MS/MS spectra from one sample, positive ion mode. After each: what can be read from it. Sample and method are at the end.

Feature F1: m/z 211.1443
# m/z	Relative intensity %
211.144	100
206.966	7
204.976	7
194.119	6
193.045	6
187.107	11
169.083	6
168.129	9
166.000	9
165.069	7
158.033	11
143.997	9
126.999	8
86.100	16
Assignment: Ion formula C11H19N2O2+; adduct and structure open. A better scan would help confirm this. Elutes at 308 s.

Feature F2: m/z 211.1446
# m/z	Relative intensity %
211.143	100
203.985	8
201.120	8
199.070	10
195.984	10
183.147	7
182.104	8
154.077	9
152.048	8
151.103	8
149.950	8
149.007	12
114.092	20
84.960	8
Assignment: [M+H]+ of C11H18N2O2; a weak lead is Cyclo(proline-leucine), CC(C)CC1NC(=O)C2CCCN2C1=O or something close to it. Elutes at 309 s.

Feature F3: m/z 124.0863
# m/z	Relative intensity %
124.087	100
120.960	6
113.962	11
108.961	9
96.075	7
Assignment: Tentative composition C6H10N3+. Elutes at 312 s.

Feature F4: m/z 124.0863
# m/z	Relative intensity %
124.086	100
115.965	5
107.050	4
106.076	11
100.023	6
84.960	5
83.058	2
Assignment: Tentative composition C6H10N3+. A better scan would help confirm this. Elutes at 318 s.

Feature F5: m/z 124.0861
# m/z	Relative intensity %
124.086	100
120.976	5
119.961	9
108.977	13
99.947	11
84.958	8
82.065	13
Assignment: Tentative composition C6H10N3+. A better scan would help confirm this. Elutes at 319 s.

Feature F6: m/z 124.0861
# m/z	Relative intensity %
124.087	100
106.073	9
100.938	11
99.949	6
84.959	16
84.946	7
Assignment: Ion formula C6H10N3+; adduct and structure open. A better scan would help confirm this. Elutes at 321 s.

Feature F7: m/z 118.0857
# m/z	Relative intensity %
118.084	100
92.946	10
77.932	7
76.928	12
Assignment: Tentative composition C5H12NO2+. Elutes at 334 s.

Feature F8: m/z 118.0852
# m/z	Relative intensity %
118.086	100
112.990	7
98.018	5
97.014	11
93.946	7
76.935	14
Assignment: Ion formula C5H12NO2+; adduct and structure open. A better scan would help confirm this. Elutes at 338 s.

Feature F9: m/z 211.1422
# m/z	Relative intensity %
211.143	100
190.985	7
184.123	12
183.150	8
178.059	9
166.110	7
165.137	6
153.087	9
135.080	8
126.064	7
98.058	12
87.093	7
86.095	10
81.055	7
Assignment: Ion formula C11H19N2O2+; adduct and structure open. A better scan would help confirm this. Elutes at 341 s.

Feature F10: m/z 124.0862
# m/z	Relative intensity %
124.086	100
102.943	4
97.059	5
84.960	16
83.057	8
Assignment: Tentative composition C6H10N3+. A better scan would help confirm this. Elutes at 341 s.

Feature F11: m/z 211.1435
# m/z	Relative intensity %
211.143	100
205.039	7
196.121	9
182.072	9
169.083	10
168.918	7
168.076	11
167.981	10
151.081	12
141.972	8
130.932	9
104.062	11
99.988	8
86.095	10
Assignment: Ion formula C11H19N2O2+; adduct and structure open. A better scan would help confirm this. Elutes at 344 s.

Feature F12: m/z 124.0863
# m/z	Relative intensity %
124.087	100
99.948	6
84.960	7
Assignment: Tentative composition C6H10N3+. A better scan would help confirm this. Elutes at 349 s.

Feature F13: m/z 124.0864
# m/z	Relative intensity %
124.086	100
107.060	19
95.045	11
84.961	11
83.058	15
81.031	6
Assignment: Ion formula C6H10N3+; adduct and structure open. Elutes at 350 s.

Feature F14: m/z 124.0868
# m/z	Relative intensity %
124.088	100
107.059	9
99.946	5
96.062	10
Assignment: Likely formula C6H9N3 ([M+H]+, ion C6H10N3+). Elutes at 353 s.

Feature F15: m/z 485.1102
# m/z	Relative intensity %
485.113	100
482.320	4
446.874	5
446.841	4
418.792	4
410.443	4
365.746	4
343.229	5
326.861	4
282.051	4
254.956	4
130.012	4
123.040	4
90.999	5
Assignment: Tentative composition C23H21F3N2NaO3S+. This ion alone may not settle the call. Elutes at 354 s.

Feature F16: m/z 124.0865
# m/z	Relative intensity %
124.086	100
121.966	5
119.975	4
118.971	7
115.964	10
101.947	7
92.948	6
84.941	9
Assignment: Tentative composition C6H10N3+. Elutes at 364 s.

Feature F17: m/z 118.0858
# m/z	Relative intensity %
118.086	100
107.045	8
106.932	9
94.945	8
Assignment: Tentative composition C5H12NO2+. Elutes at 369 s.

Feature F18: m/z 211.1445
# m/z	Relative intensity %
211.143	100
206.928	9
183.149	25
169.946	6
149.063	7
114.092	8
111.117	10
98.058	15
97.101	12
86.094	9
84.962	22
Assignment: Tentative composition C11H19N2O2+. Elutes at 376 s.

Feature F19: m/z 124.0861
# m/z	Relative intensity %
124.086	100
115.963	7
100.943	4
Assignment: Tentative composition C6H10N3+. A better scan would help confirm this. Elutes at 378 s.

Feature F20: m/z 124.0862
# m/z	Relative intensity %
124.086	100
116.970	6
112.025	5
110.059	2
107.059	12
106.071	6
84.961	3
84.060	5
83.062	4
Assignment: Tentative composition C6H10N3+. Elutes at 386 s.

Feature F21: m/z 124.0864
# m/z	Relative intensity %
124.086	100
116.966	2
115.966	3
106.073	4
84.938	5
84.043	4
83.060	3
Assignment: Ion formula C6H10N3+; adduct and structure open. A better scan would help confirm this. Elutes at 399 s.

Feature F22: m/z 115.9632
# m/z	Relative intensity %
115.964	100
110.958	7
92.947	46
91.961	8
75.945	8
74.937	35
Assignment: Likely inorganic or metal-containing ion. (p = 0.80). Elutes at 408 s.

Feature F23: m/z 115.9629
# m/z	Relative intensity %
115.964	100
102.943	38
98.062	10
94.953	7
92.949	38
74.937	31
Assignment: Likely inorganic or metal-containing ion. A better scan would help confirm this. (p = 0.77). Elutes at 414 s.

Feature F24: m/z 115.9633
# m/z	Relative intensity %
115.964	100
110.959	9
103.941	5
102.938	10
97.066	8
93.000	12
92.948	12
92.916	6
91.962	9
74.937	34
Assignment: Likely inorganic or metal-containing ion. (p = 0.80). Elutes at 415 s.

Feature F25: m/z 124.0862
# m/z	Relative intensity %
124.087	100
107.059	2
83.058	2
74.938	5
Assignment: Tentative composition C6H10N3+. Elutes at 418 s.

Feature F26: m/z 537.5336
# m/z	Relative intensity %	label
537.532	35	C34H69N2O2+ precursor
395.856	3
340.067	3
300.303	9
299.306	77	C18H39N2O+
284.283	3
283.280	9
282.279	100	C18H36NO+
281.296	22	C18H37N2+
278.145	3
271.284	3
200.134	3
169.068	4
162.908	3
Assignment: [M+H]+ of C34H68N2O2; a weak lead is N-[2-(hexadecanoylamino)ethyl]hexadecanamide, CCCCCCCCCCCCCCCC(=O)NCCNC(=O)CCCCCCCCCCCCCCC or something close to it. Likely class: Fatty Acyls. (p = 0.65). Elutes at 446 s.
Possible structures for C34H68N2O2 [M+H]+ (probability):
  N-[2-(hexadecanoylamino)ethyl]hexadecanamide, CCCCCCCCCCCCCCCC(=O)NCCNC(=O)CCCCCCCCCCCCCCC, p=65%
  something else, p=35%

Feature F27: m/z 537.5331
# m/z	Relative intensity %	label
537.532	36	C34H69N2O2+ precursor
519.522	3
474.038	5
434.717	3
327.339	4
315.137	2
300.307	8
299.307	57	C18H39N2O+
283.282	24
282.279	100	C18H36NO+
281.296	44	C18H37N2+
259.117	3
148.053	2
126.980	3
Assignment: [M+H]+ of C34H68N2O2; a weak lead is N-[2-(hexadecanoylamino)ethyl]hexadecanamide, CCCCCCCCCCCCCCCC(=O)NCCNC(=O)CCCCCCCCCCCCCCC or something close to it. Likely class: Fatty Acyls. A better scan would help confirm this. (p = 0.63). Elutes at 447 s.
Possible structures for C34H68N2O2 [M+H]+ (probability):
  N-[2-(hexadecanoylamino)ethyl]hexadecanamide, CCCCCCCCCCCCCCCC(=O)NCCNC(=O)CCCCCCCCCCCCCCC, p=63%
  something else, p=37%

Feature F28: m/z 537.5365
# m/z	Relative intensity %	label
537.533	42	C34H69N2O2+ precursor
519.523	4
356.135	3
340.674	3
300.311	13
299.306	50	C18H39N2O+
284.289	3
283.285	12
282.279	100	C18H36NO+
281.298	31
228.967	3
170.032	2
125.025	3
87.054	3
Assignment: [M+H]+ of C34H68N2O2; a weak lead is N-[2-(hexadecanoylamino)ethyl]hexadecanamide, CCCCCCCCCCCCCCCC(=O)NCCNC(=O)CCCCCCCCCCCCCCC or something close to it. Likely class: Fatty Acyls. (p = 0.65). Elutes at 447 s.
Possible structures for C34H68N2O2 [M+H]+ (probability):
  N-[2-(hexadecanoylamino)ethyl]hexadecanamide, CCCCCCCCCCCCCCCC(=O)NCCNC(=O)CCCCCCCCCCCCCCC, p=65%
  something else, p=35%

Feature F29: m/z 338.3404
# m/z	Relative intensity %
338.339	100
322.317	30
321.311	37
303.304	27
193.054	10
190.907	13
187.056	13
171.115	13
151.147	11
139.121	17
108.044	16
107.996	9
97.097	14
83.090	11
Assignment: Tentative composition C22H44NO+. Elutes at 464 s.

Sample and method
Source given for the study: Homo sapiens
Acquired on: maXis
This injection: extract: SPE, 100% methanol elution; method: C18 reverse phase, positive ESI, maXis Impact HD; strain: Peptoniphilus sp. BV3AC2; medium: tryptic soy broth; material: culture supernatant; setting: anaerobic
Data set: HMP cultures full set
Tags: bacteria, cultures, gut
Repository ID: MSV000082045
